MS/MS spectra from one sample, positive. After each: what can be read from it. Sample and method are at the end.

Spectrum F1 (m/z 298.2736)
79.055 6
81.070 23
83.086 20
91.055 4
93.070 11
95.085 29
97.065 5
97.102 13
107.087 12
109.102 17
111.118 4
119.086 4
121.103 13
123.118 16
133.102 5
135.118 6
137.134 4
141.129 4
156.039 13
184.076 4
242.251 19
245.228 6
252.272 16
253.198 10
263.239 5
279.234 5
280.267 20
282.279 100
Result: The ion is C18H36NO2+. A better scan would help confirm this. Eluted at 302 s.

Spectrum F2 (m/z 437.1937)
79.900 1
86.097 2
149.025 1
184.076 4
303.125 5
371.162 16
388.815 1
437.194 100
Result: Tentative composition C24H30NaO6+. A better scan would help confirm this. Eluted at 302 s.
Ranked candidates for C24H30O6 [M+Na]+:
- Dimethyldibenzylidene sorbitol, Cc1ccc(C2OC3COC(c4ccc(C)c(C)c4)OC3C(C(O)CO)O2)cc1C (0.07)
- CCc1ccc(C2OC3COC(c4ccc(CC)cc4)OC3C(C(O)CO)O2)cc1 (0.03)
- none of these (0.90)

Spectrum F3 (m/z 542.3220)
86.096 17 C5H12N+
104.107 100 C5H14NO+
146.982 21 C2H5NaO4P+
337.278 6
483.248 55 C23H41NaO7P+ (loss of C3H9N)
484.252 19
542.320 16 C26H50NNaO7P+ (precursor)
Result: C26H50NNaO7P+; most likely C26H50NO7P as [M+Na]+. No structure assigned. Likely class: Glycerophospholipids. Eluted at 304 s.

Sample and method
Sample origin: Zea mays
Instrument: Q-Exactive
Study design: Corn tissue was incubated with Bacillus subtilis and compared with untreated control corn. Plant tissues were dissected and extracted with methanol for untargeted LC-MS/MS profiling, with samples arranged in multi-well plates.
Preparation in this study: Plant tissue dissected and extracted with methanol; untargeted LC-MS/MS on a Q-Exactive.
This injection: material: corn plant tissue; extract: methanol; treatment: untreated control
Study: Corn-Bacillus Interaction V
Keywords: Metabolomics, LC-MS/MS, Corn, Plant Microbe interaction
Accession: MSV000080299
